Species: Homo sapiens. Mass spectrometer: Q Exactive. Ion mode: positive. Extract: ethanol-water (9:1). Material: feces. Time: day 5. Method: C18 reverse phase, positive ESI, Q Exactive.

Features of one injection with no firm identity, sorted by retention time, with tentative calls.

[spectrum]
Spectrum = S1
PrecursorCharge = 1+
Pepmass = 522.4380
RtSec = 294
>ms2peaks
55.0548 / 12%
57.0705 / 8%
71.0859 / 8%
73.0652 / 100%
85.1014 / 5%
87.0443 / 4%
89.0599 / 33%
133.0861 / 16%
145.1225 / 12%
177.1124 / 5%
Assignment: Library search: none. Tentative formulas, best first: C28H60NO7+ (88% of fragment height). The first would be C28H56O7 as [M+NH4]+. Under C28H60NO7+: main product ions: 145.1225 C8H17O2+, 87.0443 C4H7O2+, 85.1014 C6H13+, 73.0652 C4H9O+, 71.0859 C5H11+, 57.0705 C4H9+, 55.0548 C4H7+.

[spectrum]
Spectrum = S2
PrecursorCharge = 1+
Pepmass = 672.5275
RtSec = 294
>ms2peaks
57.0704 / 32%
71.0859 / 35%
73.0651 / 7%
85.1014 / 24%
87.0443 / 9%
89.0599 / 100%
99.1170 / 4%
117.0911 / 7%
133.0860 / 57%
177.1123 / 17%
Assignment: [M+NH4]+ of C34H70O11; a weak lead is CCCCCCCCCCCCCCOCCOCCOCCOCCOCCOCCOCCOCCOCCOCCO or something close to it. Likely class: Organooxygen compounds.
Annotated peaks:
  177.1123 C8H17O4+
  133.0860 C6H13O3+
  117.0911 C6H13O2+
  89.0599 C4H9O2+
  87.0443 C4H7O2+
  85.1014 C6H13+
  73.0651 C4H9O+
  71.0859 C5H11+
  57.0704 C4H9+
Chance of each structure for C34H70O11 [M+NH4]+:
  CCCCCCCCCCCCCCOCCOCCOCCOCCOCCOCCOCCOCCOCCOCCO (59%)
  something else (41%)

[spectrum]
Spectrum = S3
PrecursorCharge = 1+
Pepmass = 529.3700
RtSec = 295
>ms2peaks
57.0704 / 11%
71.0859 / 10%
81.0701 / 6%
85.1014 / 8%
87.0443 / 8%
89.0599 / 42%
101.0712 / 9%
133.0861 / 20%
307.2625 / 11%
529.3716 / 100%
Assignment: Ion C27H54NaO8+, likely [M+Na]+ of C27H54O8; structure open. This ion alone may not settle the call.
Annotated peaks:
  529.3716 precursor
  307.2625 C18H36NaO2+
  87.0443 C4H7O2+
  85.1014 C6H13+
  81.0701 C6H9+
  71.0859 C5H11+
  57.0704 C4H9+

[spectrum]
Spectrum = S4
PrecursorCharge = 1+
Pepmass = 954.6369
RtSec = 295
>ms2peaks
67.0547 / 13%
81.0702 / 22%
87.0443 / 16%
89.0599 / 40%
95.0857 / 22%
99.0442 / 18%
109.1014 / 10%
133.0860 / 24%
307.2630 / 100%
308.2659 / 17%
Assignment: Best ion formula, uncertain: C48H92NO17+.
Annotated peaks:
  307.2630 C20H35O2+
  133.0860 C6H13O3+
  109.1014 C8H13+
  99.0442 C5H7O2+
  95.0857 C7H11+
  89.0599 C4H9O2+
  87.0443 C4H7O2+
  81.0702 C6H9+
  67.0547 C5H7+

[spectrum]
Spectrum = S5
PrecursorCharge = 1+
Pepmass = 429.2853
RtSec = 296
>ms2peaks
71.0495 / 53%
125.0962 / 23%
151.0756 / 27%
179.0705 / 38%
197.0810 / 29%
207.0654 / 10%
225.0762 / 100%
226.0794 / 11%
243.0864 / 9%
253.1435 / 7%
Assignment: Ion C23H41O7+, likely [M+H]+ of C23H40O7; structure open.
Annotated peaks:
  253.1435 C14H21O4+
  243.0864 C11H15O6+
  225.0762 C11H13O5+
  207.0654 C11H11O4+
  197.0810 C10H13O4+
  179.0705 C10H11O3+
  151.0756 C9H11O2+
  125.0962 C8H13O+
  71.0495 C4H7O+

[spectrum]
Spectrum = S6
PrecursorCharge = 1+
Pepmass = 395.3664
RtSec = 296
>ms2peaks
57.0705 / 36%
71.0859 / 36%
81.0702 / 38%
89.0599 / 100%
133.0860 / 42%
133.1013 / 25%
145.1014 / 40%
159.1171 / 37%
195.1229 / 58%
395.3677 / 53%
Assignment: Ion C29H47+, likely [M+H-2H2O]+ of C29H50O2; structure open. Likely class: Steroids and steroid derivatives. A better scan would help confirm this.
Annotated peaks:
  395.3677 precursor
  159.1171 C12H15+
  145.1014 C11H13+
  133.1013 C10H13+
  81.0702 C6H9+
  71.0859 C5H11+
  57.0705 C4H9+

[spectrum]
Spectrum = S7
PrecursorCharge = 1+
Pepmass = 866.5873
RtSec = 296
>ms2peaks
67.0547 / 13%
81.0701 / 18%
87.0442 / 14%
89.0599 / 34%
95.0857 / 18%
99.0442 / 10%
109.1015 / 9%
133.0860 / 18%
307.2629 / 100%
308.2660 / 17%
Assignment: Best ion formula, uncertain: C44H84NO15+.
Annotated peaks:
  307.2629 C20H35O2+
  133.0860 C6H13O3+
  109.1015 C8H13+
  99.0442 C5H7O2+
  95.0857 C7H11+
  89.0599 C4H9O2+
  87.0442 C4H7O2+
  81.0701 C6H9+
  67.0547 C5H7+

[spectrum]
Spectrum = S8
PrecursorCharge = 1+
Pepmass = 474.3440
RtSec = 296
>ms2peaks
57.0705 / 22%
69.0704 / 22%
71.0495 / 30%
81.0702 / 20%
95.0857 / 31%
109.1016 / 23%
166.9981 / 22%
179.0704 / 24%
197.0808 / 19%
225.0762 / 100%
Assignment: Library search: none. No formula scored well. Low-mass fragments fit 109.1016 C8H13+, 95.0857 C7H11+, 81.0702 C6H9+, 69.0704 C5H9+, 57.0705 C4H9+.

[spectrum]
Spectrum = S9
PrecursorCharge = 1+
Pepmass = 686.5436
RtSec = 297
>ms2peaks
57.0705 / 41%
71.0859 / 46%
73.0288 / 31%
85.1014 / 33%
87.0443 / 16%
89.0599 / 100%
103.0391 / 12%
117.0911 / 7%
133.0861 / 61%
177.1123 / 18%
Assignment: [M+NH4]+ of C35H72O11; a weak lead is CCCCCCCCCCCCCCCOCCOCCOCCOCCOCCOCCOCCOCCOCCOCCO or something close to it. Likely class: Organooxygen compounds.
Annotated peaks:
  177.1123 C8H17O4+
  133.0861 C6H13O3+
  117.0911 C6H13O2+
  103.0391 C4H7O3+
  89.0599 C4H9O2+
  87.0443 C4H7O2+
  85.1014 C6H13+
  73.0288 C3H5O2+
  71.0859 C5H11+
  57.0705 C4H9+
Chance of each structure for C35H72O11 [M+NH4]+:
  CCCCCCCCCCCCCCCOCCOCCOCCOCCOCCOCCOCCOCCOCCOCCO (40%)
  something else (60%)

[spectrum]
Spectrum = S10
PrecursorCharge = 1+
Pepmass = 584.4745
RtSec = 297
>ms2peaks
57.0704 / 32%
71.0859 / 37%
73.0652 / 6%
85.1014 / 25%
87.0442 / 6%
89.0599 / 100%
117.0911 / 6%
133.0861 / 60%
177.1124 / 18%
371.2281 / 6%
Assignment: [M+NH4]+ of C30H62O9; a weak lead is CCCCCCCCCCCCCCOCCOCCOCCOCCOCCOCCOCCOCCO or something close to it. Likely class: Organooxygen compounds.
Annotated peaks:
  371.2281 C16H35O9+
  177.1124 C8H17O4+
  133.0861 C6H13O3+
  117.0911 C6H13O2+
  89.0599 C4H9O2+
  87.0442 C4H7O2+
  85.1014 C6H13+
  73.0652 C4H9O+
  71.0859 C5H11+
  57.0704 C4H9+
Chance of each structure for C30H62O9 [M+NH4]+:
  CCCCCCCCCCCCCCOCCOCCOCCOCCOCCOCCOCCOCCO (51%)
  something else (49%)

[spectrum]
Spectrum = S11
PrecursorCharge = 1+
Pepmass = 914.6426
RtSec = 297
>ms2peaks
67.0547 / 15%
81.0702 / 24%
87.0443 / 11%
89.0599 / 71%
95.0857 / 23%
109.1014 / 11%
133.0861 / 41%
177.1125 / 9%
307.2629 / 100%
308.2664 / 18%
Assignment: Best ion formula, uncertain: C46H92NO16+.
Annotated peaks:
  307.2629 C20H35O2+
  177.1125 C8H17O4+
  133.0861 C6H13O3+
  109.1014 C8H13+
  95.0857 C7H11+
  89.0599 C4H9O2+
  87.0443 C4H7O2+
  81.0702 C6H9+
  67.0547 C5H7+
Chance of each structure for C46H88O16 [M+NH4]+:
  CCCCCC=CCC=CCCCCCCCC(=O)OCCOCCOCCOCCOCCOCCOCCOCCOCCOCCOCCOCCOCCOCCO (in silico) (12%)
  something else (88%)

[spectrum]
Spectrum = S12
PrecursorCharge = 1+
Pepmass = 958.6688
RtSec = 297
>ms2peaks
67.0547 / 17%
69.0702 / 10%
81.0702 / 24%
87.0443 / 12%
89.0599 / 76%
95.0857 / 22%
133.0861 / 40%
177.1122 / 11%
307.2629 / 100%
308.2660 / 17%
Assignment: Best ion formula, uncertain: C48H96NO17+.
Annotated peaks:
  307.2629 C20H35O2+
  177.1122 C8H17O4+
  133.0861 C6H13O3+
  95.0857 C7H11+
  89.0599 C4H9O2+
  87.0443 C4H7O2+
  81.0702 C6H9+
  69.0702 C5H9+
  67.0547 C5H7+
Chance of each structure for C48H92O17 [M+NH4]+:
  CCCCCC=CCC=CCCCCCCCC(=O)OCCOCCOCCOCCOCCOCCOCCOCCOCCOCCOCCOCCOCCOCCOCCO (in silico) (15%)
  something else (85%)

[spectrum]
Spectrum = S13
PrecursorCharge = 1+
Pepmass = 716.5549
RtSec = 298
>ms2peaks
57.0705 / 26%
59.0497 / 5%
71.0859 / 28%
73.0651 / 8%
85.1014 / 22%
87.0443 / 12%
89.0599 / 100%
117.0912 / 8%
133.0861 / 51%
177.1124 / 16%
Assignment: [M+NH4]+ of C36H74O12; a weak lead is CCCCCCCCCCCCCCOCCOCCOCCOCCOCCOCCOCCOCCOCCOCCOCCO or something close to it. Likely class: Organooxygen compounds.
Annotated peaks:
  177.1124 C8H17O4+
  133.0861 C6H13O3+
  117.0912 C6H13O2+
  89.0599 C4H9O2+
  87.0443 C4H7O2+
  85.1014 C6H13+
  73.0651 C4H9O+
  71.0859 C5H11+
  59.0497 C3H7O+
  57.0705 C4H9+
Chance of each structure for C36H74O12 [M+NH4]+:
  CCCCCCCCCCCCCCOCCOCCOCCOCCOCCOCCOCCOCCOCCOCCOCCO (56%)
  something else (44%)

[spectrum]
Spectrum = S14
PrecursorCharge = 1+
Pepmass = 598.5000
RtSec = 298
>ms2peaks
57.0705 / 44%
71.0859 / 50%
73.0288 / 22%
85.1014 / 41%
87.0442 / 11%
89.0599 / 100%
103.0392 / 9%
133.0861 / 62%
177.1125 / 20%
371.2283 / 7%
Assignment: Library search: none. No formula scored well. Low-mass fragments fit 103.0392 C4H7O3+, 89.0599 C4H9O2+, 87.0442 C4H7O2+, 85.1014 C6H13+, 73.0288 C3H5O2+, 71.0859 C5H11+, 57.0705 C4H9+. Commonly read as 89.0599 (polyethylene glycol unit), though other structures fit.

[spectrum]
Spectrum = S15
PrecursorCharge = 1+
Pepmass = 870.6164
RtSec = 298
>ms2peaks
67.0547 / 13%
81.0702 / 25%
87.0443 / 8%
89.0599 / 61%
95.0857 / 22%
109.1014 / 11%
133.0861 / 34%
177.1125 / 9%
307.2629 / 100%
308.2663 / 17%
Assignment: Best ion formula, uncertain: C42H89NNaO15+. This ion alone may not settle the call.
Annotated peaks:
  177.1125 C8H17O4+
  133.0861 C6H13O3+
  109.1014 C8H13+
  95.0857 C7H11+
  89.0599 C4H9O2+
  87.0443 C4H7O2+
  81.0702 C6H9+
  67.0547 C5H7+

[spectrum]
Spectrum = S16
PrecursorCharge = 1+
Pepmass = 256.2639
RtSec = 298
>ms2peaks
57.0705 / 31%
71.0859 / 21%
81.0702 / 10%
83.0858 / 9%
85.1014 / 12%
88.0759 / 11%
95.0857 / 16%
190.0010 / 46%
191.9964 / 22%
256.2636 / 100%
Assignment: Composition C16H34NO+; not identified further.
Annotated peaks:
  256.2636 precursor
  95.0857 C7H11+
  88.0759 C4H10NO+
  85.1014 C6H13+
  83.0858 C6H11+
  81.0702 C6H9+
  71.0859 C5H11+
  57.0705 C4H9+

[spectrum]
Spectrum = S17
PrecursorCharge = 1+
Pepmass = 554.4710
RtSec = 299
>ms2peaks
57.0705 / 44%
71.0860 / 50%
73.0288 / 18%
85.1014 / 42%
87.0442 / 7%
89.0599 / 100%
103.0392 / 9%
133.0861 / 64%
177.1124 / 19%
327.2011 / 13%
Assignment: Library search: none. No formula scored well. Low-mass fragments fit 103.0392 C4H7O3+, 89.0599 C4H9O2+, 87.0442 C4H7O2+, 85.1014 C6H13+, 73.0288 C3H5O2+, 71.0860 C5H11+, 57.0705 C4H9+. Commonly read as 89.0599 (polyethylene glycol unit), though other structures fit.

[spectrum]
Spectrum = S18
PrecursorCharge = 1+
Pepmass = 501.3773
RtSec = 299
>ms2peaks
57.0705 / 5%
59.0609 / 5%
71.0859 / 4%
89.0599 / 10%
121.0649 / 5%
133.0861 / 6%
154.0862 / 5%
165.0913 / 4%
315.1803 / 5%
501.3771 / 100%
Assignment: [M+Na]+ of C26H54O7; a weak lead is 3,6,9,12,15,18-Hexaoxadotriacontan-1-ol, CCCCCCCCCCCCCCOCCOCCOCCOCCOCCOCCO or something close to it. Likely class: Organooxygen compounds. This ion alone may not settle the call.
Annotated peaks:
  501.3771 precursor
  315.1803 C14H28NaO6+
  165.0913 C10H13O2+
  121.0649 C8H9O+
  71.0859 C5H11+
  57.0705 C4H9+

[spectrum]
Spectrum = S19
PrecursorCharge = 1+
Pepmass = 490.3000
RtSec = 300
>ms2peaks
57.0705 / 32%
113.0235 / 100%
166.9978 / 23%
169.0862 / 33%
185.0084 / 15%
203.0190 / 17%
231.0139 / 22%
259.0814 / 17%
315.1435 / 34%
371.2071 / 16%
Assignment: Ion C24H44NO9+, likely [M+NH4]+ of C24H40O9; structure open. Likely class: Carboxylic acids and derivatives. A better scan would help confirm this.
Annotated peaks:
  371.2071 C19H31O7+
  315.1435 C15H23O7+
  259.0814 C11H15O7+
  231.0139 C8H7O8+
  203.0190 C7H7O7+
  185.0084 C7H5O6+
  169.0862 C9H13O3+
  113.0235 C5H5O3+
  57.0705 C4H9+

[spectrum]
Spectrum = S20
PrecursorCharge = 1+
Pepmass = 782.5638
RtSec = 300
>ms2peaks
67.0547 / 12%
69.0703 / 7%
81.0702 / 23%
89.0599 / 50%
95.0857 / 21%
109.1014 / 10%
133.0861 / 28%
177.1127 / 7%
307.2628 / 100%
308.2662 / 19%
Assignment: Ion C40H80NO13+, likely [M+NH4]+ of C40H76O13; structure open.
Annotated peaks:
  307.2628 C20H35O2+
  177.1127 C8H17O4+
  133.0861 C6H13O3+
  109.1014 C8H13+
  95.0857 C7H11+
  89.0599 C4H9O2+
  81.0702 C6H9+
  69.0703 C5H9+
  67.0547 C5H7+
Chance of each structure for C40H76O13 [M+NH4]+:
  CCCCCC=CCC=CCCCCCCCC(=O)OCCOCCOCCOCCOCCOCCOCCOCCOCCOCCOCCO (in silico) (20%)
  something else (80%)

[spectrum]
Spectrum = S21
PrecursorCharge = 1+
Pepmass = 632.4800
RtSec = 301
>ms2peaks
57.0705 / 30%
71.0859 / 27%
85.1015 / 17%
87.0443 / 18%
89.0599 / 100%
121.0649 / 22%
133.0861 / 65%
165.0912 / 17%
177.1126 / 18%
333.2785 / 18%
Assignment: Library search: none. No formula scored well. Low-mass fragments fit 89.0599 C4H9O2+, 87.0443 C4H7O2+, 85.1015 C6H13+, 71.0859 C5H11+, 57.0705 C4H9+. Commonly read as 89.0599 (polyethylene glycol unit), though other structures fit.

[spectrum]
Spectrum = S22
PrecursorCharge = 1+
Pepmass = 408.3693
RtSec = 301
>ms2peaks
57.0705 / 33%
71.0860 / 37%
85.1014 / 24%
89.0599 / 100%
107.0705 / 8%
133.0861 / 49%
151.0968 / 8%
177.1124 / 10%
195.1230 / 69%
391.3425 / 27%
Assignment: [M+NH4]+ of C22H46O5; a weak lead is 2-[2-[2-(2-tetradecoxyethoxy)ethoxy]ethoxy]ethanol, CCCCCCCCCCCCCCOCCOCCOCCOCCO or something close to it. Likely class: Organooxygen compounds.
Annotated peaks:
  391.3425 C22H47O5+
  195.1230 C8H19O5+
  151.0968 C6H15O4+
  107.0705 C4H11O3+
  85.1014 C6H13+
  71.0860 C5H11+
  57.0705 C4H9+
Chance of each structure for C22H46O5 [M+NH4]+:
  2-[2-[2-(2-tetradecoxyethoxy)ethoxy]ethoxy]ethanol, CCCCCCCCCCCCCCOCCOCCOCCOCCO (69%)
  something else (31%)

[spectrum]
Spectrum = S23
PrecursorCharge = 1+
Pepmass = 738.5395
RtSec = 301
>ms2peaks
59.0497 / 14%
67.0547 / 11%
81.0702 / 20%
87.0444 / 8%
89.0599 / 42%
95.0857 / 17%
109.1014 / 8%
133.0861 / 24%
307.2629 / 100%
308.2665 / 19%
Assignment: [M+NH4]+ of C38H72O12; a weak lead is CCCCCC=CCC=CCCCCCCCC(=O)OCCOCCOCCOCCOCCOCCOCCOCCOCCOCCO or something close to it.
Annotated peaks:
  307.2629 C20H35O2+
  133.0861 C6H13O3+
  109.1014 C8H13+
  95.0857 C7H11+
  89.0599 C4H9O2+
  87.0444 C4H7O2+
  81.0702 C6H9+
  67.0547 C5H7+
  59.0497 C3H7O+
Chance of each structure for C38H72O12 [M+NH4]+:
  CCCCCC=CCC=CCCCCCCCC(=O)OCCOCCOCCOCCOCCOCCOCCOCCOCCOCCO (66%)
  something else (34%)

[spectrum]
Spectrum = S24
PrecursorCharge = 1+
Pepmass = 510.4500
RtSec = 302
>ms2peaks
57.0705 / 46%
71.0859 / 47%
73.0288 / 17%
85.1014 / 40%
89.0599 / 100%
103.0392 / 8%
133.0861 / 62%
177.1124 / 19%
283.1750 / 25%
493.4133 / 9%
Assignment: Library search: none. No formula scored well. Low-mass fragments fit 103.0392 C4H7O3+, 89.0599 C4H9O2+, 85.1014 C6H13+, 73.0288 C3H5O2+, 71.0859 C5H11+, 57.0705 C4H9+. Commonly read as 89.0599 (polyethylene glycol unit), though other structures fit.

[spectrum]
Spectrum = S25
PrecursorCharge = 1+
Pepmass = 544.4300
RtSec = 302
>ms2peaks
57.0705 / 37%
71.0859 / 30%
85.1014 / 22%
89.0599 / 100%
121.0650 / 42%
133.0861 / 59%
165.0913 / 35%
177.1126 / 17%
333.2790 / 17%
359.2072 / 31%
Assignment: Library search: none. Tentative formulas, best first: C29H58N3O6+ (92% of fragment height). Low-mass fragments fit 89.0599 C4H9O2+, 85.1014 C6H13+, 71.0859 C5H11+, 57.0705 C4H9+. Commonly read as 89.0599 (polyethylene glycol unit), though other structures fit.

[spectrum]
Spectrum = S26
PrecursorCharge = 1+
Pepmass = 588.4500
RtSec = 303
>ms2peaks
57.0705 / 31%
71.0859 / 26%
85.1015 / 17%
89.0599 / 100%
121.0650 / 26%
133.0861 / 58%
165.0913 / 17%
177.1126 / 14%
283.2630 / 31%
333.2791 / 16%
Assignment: [M+NH4]+ of C32H58O8; a weak lead is CCCCCCCCCCCCc1ccc(OCCOCCOCCOCCOCCOCCOCCO)cc1 or something close to it.
Annotated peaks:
  283.2630 C18H35O2+
  165.0913 C10H13O2+
  121.0650 C8H9O+
  85.1015 C6H13+
  71.0859 C5H11+
  57.0705 C4H9+
Chance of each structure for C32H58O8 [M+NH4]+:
  CCCCCCCCCCCCc1ccc(OCCOCCOCCOCCOCCOCCOCCO)cc1 (9%)
  CCCCCCCCCCC(C)c1ccc(OCCOCCOCCOCCOCCOCCOCCO)cc1 (in silico) (3%)
  something else (88%)

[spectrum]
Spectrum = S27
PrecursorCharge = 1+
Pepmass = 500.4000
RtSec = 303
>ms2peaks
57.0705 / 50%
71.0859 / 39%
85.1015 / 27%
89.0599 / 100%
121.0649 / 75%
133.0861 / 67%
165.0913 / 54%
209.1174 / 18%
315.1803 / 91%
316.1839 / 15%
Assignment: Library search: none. No formula scored well. Low-mass fragments fit 89.0599 C4H9O2+, 85.1015 C6H13+, 71.0859 C5H11+, 57.0705 C4H9+. Commonly read as 89.0599 (polyethylene glycol unit), though other structures fit.

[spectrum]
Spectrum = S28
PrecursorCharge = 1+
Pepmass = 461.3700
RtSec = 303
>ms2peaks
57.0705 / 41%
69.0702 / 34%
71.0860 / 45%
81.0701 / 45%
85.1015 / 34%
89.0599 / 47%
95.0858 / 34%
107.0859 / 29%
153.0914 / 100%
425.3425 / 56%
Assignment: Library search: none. No formula scored well. Low-mass fragments fit 107.0859 C8H11+, 95.0858 C7H11+, 89.0599 C4H9O2+, 85.1015 C6H13+, 81.0701 C6H9+, 71.0860 C5H11+, 69.0702 C5H9+, 57.0705 C4H9+. Commonly read as 89.0599 (polyethylene glycol unit), though other structures fit.

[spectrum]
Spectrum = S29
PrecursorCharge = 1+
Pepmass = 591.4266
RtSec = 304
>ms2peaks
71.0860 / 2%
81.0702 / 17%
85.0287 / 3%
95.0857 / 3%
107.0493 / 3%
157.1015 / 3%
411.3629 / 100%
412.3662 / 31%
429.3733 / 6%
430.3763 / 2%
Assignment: [M+H]+ of C35H58O7; a weak lead is CCC(CCC(C)C1CCC2C3C(=O)C=C4CC(OC5OC(CO)C(O)C(O)C5O)CCC4(C)C3CCC12C)C(C)C or something close to it. Likely class: Steroids and steroid derivatives.
Annotated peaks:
  429.3733 C29H49O2+
  411.3629 C29H47O+
  81.0702 C6H9+
Chance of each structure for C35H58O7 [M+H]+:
  CCC(CCC(C)C1CCC2C3C(=O)C=C4CC(OC5OC(CO)C(O)C(O)C5O)CCC4(C)C3CCC12C)C(C)C (67%)
  something else (33%)

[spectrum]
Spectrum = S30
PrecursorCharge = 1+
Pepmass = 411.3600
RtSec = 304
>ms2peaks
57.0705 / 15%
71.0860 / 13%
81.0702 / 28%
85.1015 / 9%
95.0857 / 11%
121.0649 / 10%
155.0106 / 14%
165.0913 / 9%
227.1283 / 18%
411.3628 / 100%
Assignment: Best ion formula, uncertain: C29H47O+.
Annotated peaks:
  411.3628 precursor
  121.0649 C8H9O+
  95.0857 C7H11+
  85.1015 C6H13+
  81.0702 C6H9+
  71.0860 C5H11+
  57.0705 C4H9+
Chance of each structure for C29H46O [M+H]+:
  Stigmasta-3,5-dien-7-one, CCC(CCC(C)C1CCC2C3C(=O)C=C4C=CCCC4(C)C3CCC12C)C(C)C (34%)
  CCC(CCC(C)C1CCC2C3=CC=C4CC(O)C=CC4(C)C3CCC21C)C(C)C (4%)
  something else (62%)

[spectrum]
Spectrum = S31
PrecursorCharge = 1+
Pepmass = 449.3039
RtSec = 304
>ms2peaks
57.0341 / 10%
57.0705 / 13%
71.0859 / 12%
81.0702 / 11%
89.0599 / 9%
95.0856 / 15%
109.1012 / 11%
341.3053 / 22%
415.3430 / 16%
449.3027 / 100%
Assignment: Ion C28H42NaO3+, likely [M+Na]+ of C28H42O3; structure open.
Annotated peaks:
  449.3027 precursor
  109.1012 C8H13+
  95.0856 C7H11+
  81.0702 C6H9+
  71.0859 C5H11+
  57.0705 C4H9+
  57.0341 C3H5O+

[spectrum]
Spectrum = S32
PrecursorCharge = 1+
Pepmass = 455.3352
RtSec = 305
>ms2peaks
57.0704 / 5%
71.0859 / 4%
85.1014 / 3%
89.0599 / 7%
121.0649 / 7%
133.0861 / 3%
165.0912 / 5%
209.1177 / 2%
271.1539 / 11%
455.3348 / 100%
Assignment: Ion C24H48NaO6+, likely [M+Na]+ of C24H48O6; structure open. Likely class: Glycerolipids. This ion alone may not settle the call.
Annotated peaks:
  455.3348 precursor
  209.1177 C12H17O3+
  165.0912 C10H13O2+
  121.0649 C8H9O+
  85.1014 C6H13+
  71.0859 C5H11+
  57.0704 C4H9+

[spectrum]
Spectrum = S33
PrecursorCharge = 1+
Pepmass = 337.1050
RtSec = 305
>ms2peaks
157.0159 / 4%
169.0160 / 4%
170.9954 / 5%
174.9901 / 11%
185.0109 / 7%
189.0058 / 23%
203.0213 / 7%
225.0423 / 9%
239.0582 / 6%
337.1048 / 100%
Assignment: Best ion formula, uncertain: C18H18NaO5+. A better scan would help confirm this.

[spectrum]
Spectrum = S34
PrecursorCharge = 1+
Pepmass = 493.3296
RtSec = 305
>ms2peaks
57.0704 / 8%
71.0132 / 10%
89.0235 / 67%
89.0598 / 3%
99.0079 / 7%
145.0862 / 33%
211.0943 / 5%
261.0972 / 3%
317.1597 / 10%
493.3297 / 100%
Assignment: Best ion formula, uncertain: C30H46NaO4+. A better scan would help confirm this.
Annotated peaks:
  493.3297 precursor
  211.0943 C9H16NaO4+
  145.0862 C7H13O3+
  99.0079 C4H3O3+
  89.0235 C3H5O3+
  71.0132 C3H3O2+
  57.0704 C4H9+
Chance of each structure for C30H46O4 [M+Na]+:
  enoxolone, CC1(C(=O)O)CCC2(C)CCC3(C)C(=CC(=O)C4C5(C)CCC(O)C(C)(C)C5CCC43C)C2C1 (15%)
  something else (85%)
